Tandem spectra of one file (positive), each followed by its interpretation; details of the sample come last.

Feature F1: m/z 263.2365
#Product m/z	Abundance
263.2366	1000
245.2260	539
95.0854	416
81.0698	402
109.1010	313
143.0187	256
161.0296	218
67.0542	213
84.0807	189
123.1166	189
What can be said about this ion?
Losses from the precursor: H2O to 245.2260. Small ions: 123.1166 C9H15+, 109.1010 C8H13+, 95.0854 C7H11+, 81.0698 C6H9+, 67.0542 C5H7+. Retention 0.2 min.

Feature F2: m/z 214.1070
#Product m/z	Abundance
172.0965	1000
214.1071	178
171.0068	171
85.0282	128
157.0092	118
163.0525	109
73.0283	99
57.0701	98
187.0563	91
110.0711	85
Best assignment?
Composition C10H16NO4+; not identified further. A better scan would help confirm this. Retention 0.2 min.
Peak formulas, by exact mass: 57.0701 C4H9+ | 73.0283 C3H5O2+ | 85.0282 C4H5O2+ | 172.0965 C8H14NO3+ (C2H2O lost) | 214.1071 precursor

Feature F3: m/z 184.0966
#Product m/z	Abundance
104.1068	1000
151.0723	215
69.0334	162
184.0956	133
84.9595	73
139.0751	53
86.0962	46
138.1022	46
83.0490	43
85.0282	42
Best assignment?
Best ion formula, uncertain: C9H14NO3+. Retention 0.2 min.

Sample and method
Mass spectrometer: Q Exactive
Preparation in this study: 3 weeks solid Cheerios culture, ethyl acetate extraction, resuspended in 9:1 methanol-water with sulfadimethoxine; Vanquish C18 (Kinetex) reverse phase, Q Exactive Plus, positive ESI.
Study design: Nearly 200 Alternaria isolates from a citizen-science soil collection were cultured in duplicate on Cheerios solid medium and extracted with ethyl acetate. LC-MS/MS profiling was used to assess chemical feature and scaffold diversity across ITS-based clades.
Run type: pooled QC
Method: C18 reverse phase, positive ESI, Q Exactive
Dataset: Chemical and Genetic Fungal Diversity
Keywords: LCMS, ALTERNARIA
